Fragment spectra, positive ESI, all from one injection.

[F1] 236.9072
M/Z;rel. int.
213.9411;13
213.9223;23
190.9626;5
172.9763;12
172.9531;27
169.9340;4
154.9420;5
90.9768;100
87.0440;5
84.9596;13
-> Reads as inorganic or metal-containing ion. Estimated probability 0.80. Retention 0.2 min.

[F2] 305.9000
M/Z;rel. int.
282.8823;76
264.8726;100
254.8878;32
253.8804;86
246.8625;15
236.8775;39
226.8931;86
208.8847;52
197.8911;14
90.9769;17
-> Reads as inorganic or metal-containing ion. Estimated probability 0.80. Retention 0.3 min.

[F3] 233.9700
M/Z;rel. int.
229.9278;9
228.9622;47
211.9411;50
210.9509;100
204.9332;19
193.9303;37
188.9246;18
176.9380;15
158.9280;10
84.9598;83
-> Reads as inorganic or metal-containing ion. Estimated probability 0.80. Retention 0.2 min.

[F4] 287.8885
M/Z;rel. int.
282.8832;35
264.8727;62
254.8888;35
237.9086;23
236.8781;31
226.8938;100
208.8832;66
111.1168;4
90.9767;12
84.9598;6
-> Reads as inorganic or metal-containing ion. Estimated probability 0.80. Retention 0.2 min.

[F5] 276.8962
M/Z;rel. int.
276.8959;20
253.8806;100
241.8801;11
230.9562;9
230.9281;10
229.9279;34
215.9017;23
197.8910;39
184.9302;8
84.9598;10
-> Reads as inorganic or metal-containing ion. Estimated probability 0.80. Retention 0.3 min.

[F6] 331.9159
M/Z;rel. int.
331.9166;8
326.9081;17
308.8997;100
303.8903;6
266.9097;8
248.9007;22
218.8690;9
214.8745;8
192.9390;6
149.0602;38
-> Reads as inorganic or metal-containing ion. Estimated probability 0.80. Retention 0.2 min.

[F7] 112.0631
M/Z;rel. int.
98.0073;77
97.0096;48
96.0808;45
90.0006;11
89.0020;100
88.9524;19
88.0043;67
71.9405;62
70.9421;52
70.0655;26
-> No formula scored well. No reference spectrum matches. Retention 0.1 min.

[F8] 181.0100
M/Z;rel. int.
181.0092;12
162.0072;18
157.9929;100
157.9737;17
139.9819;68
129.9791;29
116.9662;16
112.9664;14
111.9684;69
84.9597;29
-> Reads as inorganic or metal-containing ion. Estimated probability 0.80. Retention 0.8 min.

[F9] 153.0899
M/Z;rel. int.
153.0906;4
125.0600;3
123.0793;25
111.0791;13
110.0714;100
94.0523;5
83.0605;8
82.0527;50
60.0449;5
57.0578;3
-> Precursor loses CH2O to 123.0793, C2H2O to 111.0791. No formula scored well. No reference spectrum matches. Retention 0.1 min.

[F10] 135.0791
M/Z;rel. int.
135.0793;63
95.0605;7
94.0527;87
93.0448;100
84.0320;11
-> No formula scored well. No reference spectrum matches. Retention 0.0 min.

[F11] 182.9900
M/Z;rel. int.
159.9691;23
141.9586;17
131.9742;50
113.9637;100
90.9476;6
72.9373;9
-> Reads as inorganic or metal-containing ion. Estimated probability 0.80. Retention 1.1 min.

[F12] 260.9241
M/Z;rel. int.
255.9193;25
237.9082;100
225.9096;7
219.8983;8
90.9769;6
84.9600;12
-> Reads as inorganic or metal-containing ion. Estimated probability 0.80. Retention 1.5 min.

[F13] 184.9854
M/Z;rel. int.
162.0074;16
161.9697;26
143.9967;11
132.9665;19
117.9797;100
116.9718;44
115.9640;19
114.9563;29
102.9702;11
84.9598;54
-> Reads as inorganic or metal-containing ion. Estimated probability 0.80. Retention 1.0 min.

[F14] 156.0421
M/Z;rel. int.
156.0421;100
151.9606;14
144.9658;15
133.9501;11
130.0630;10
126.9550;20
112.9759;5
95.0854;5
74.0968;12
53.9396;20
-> No formula scored well. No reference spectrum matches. Retention 1.0 min.

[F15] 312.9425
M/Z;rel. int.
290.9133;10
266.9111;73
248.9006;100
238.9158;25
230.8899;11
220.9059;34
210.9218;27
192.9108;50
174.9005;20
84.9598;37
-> Reads as inorganic or metal-containing ion. Estimated probability 0.80. Retention 0.2 min.

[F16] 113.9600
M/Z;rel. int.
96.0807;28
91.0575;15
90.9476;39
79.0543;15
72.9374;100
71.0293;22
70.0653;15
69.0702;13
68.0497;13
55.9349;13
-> No formula scored well. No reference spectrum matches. Retention 1.2 min.

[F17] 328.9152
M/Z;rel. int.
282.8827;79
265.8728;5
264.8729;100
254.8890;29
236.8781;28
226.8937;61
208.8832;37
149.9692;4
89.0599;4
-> Reads as inorganic or metal-containing ion. Estimated probability 0.80. Retention 0.2 min.

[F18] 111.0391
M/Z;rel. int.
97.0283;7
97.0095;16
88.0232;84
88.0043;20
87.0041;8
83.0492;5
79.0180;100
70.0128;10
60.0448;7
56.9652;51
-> No formula scored well. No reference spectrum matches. Retention 1.1 min.

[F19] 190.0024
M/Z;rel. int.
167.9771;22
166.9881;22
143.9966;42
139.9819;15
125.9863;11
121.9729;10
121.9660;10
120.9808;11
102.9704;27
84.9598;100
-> Reads as inorganic or metal-containing ion. Estimated probability 0.80. Retention 1.0 min.

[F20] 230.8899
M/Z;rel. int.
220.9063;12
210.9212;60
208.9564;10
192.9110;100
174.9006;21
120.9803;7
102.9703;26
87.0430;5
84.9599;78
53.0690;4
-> Reads as inorganic or metal-containing ion. Estimated probability 0.80. Retention 0.2 min.

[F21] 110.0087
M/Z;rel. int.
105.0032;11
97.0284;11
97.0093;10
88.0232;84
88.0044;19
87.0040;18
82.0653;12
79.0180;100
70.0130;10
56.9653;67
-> Probably not a sample metabolite as such: magnesium adduct ion, MgC3H4NO2+. Estimated probability 0.71. Retention 1.0 min.

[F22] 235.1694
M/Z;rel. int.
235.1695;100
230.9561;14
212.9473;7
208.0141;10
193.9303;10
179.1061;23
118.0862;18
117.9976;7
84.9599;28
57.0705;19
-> Composition C15H23O2+; not identified further. Retention 0.4 min.

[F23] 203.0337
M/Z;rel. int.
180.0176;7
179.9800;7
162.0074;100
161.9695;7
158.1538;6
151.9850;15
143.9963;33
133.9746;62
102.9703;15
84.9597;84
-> Probably not a sample metabolite as such: calcium adduct ion, CaC5H11N2O4+. Estimated probability 0.66. Retention 1.1 min.

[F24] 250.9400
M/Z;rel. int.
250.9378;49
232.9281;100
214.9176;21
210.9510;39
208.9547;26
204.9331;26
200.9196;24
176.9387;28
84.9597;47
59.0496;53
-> Reads as inorganic or metal-containing ion. Estimated probability 0.80. Retention 0.3 min.

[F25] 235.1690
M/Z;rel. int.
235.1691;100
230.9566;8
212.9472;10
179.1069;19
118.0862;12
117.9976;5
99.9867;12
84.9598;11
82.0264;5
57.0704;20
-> Composition C15H23O2+; not identified further. Retention 1.1 min.

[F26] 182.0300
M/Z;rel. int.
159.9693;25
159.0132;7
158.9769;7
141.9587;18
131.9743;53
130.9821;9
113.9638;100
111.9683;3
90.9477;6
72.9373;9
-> Reads as inorganic or metal-containing ion. Estimated probability 0.80. Retention 0.4 min.

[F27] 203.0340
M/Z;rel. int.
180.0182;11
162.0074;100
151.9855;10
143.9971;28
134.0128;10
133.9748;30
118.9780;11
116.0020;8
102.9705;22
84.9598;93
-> Probably not a sample metabolite as such: calcium adduct ion, CaC5H11N2O4+. Estimated probability 0.66. Retention 0.3 min.

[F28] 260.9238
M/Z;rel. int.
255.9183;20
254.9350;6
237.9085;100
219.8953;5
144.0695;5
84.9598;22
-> Reads as inorganic or metal-containing ion. Estimated probability 0.80. Retention 0.6 min.

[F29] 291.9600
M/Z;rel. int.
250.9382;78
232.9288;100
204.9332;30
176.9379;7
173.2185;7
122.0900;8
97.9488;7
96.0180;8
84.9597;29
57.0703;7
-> Reads as inorganic or metal-containing ion. Estimated probability 0.65. Retention 0.4 min.

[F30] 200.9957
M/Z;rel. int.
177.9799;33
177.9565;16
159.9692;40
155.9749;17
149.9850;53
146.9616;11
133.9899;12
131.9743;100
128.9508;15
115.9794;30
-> Reads as inorganic or metal-containing ion. Estimated probability 0.80. Retention 0.2 min.

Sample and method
MS platform: Q Exactive
Run type: blank
Method: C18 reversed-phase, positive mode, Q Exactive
Title: SEED - Hyperbaric
Accession: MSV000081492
